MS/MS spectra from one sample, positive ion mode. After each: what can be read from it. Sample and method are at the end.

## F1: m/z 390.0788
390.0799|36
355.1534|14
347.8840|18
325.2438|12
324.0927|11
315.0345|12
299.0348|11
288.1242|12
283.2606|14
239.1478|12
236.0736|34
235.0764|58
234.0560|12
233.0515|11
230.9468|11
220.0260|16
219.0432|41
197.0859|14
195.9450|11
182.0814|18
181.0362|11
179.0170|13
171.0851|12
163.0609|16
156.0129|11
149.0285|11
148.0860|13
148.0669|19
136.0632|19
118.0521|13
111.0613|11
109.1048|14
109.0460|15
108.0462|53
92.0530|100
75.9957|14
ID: No confident match or formula. Observed at 3.1 min.

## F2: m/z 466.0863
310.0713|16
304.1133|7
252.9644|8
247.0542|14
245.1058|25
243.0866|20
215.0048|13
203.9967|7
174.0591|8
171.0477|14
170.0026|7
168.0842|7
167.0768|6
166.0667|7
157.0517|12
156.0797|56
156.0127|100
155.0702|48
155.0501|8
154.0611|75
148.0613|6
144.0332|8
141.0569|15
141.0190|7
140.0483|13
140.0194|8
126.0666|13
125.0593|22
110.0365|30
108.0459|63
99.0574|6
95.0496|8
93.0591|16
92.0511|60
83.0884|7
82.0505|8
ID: [M+H]+ of C18H19N5O6S2; best candidate, uncertain: COc1cc(NS(=O)(=O)c2ccc(NS(=O)(=O)c3ccc(N)cc3)cc2)nc(OC)n1. Class: Benzene and substituted derivatives. Estimated probability 0.61. Observed at 2.7 min.
Chance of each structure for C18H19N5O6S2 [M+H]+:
  COc1cc(NS(=O)(=O)c2ccc(NS(=O)(=O)c3ccc(N)cc3)cc2)nc(OC)n1: 0.61
  COc1ncnc(NS(=O)(=O)c2ccc(NS(=O)(=O)c3ccc(N)cc3)cc2)c1OC: 0.08
  other: 0.31
Fragment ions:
  m/z 92.0511 C6H6N+
  m/z 95.0496 C6H7O+
  m/z 108.0459 C6H6NO+
  m/z 125.0593 C7H9O2+
  m/z 126.0666 C5H8N3O+
  m/z 141.0190 C6H5O4+
  m/z 154.0611 C6H8N3O2+
  m/z 155.0702 C8H11O3+
  m/z 156.0127 C6H6NO2S+
  m/z 156.0797 C11H10N+
  m/z 157.0517 C8H5N4+
  m/z 166.0667 C12H8N+
  m/z 168.0842 C9H14NS+
  m/z 170.0026 C5H4N3O2S+
  m/z 171.0477 C8H11O2S+
  m/z 174.0591 C7H12NO2S+
  m/z 304.1133 C15H18N3O2S+

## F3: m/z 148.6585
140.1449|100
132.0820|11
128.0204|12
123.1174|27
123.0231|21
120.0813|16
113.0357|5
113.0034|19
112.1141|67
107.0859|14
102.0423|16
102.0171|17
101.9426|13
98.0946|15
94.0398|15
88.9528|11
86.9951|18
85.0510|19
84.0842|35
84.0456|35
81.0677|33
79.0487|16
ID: No confident match or formula. Observed at 0.3 min.

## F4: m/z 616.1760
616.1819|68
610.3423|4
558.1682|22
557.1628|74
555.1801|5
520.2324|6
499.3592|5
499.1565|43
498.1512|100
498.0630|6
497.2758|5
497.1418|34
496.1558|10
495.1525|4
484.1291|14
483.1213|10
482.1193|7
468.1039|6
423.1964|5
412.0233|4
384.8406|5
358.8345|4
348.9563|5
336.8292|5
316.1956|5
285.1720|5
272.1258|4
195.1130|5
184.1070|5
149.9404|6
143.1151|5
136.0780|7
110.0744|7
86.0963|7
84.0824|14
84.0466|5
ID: Unassigned. Observed at 3.0 min.

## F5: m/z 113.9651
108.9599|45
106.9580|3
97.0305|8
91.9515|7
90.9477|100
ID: Likely iron adduct ion: FeC2H4NO+. This scan alone may not settle the call. Estimated probability 0.90. Observed at 1.0 min.

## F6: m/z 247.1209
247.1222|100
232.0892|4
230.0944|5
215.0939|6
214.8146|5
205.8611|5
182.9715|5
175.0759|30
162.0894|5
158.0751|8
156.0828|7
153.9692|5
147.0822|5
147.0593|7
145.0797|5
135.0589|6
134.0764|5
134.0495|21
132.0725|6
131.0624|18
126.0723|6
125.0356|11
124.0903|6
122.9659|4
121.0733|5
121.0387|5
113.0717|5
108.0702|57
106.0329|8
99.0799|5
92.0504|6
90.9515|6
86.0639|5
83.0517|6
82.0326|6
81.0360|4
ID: Neutral losses: CH4O to 215.0939. Observed at 2.2 min.

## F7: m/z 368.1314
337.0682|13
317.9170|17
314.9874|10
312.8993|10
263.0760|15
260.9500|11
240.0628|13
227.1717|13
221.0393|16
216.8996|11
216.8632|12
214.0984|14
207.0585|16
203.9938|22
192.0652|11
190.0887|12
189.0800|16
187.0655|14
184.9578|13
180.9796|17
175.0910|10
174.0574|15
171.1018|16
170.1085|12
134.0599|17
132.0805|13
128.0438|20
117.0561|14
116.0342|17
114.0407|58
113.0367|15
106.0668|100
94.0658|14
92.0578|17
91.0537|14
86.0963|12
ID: No annotation. Observed at 2.2 min.

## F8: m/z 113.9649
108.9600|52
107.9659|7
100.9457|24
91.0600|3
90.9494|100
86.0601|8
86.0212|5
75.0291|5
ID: Likely iron adduct ion: FeC2H4NO+. Estimated probability 0.96. Observed at 2.2 min.

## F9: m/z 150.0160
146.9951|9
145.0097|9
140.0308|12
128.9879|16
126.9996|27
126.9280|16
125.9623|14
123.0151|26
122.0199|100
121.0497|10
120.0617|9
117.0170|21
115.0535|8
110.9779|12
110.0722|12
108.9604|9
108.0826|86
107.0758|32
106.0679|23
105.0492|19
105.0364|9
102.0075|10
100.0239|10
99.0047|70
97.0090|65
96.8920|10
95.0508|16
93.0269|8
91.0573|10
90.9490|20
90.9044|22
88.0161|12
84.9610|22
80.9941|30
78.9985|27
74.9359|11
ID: Unassigned. Observed at 0.6 min.

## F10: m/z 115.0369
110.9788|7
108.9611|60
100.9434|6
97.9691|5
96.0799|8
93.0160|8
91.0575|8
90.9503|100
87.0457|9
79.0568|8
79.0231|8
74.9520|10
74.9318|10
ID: Reads as inorganic or metal-containing ion. This scan alone may not settle the call. Estimated probability 0.53. Observed at 1.8 min.

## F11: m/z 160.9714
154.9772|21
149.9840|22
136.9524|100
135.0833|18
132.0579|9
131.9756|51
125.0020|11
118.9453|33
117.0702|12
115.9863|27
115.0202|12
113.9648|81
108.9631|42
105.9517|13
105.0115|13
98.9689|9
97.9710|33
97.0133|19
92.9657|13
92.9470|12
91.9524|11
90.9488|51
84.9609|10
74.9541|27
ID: Reads as inorganic or metal-containing ion. Estimated probability 0.80. Observed at 0.8 min.

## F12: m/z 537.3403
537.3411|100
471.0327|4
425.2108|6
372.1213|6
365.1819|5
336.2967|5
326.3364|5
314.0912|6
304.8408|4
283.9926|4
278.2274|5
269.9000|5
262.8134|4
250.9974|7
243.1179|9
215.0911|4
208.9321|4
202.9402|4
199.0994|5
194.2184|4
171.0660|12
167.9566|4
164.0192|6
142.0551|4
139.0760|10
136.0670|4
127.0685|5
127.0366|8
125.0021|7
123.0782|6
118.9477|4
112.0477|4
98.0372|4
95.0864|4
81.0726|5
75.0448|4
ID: Ion formula C28H50NaO8+; adduct and structure open. This ion alone may not settle the call. Observed at 3.5 min.

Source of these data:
Instrument: maXis
Run type: blank
Study: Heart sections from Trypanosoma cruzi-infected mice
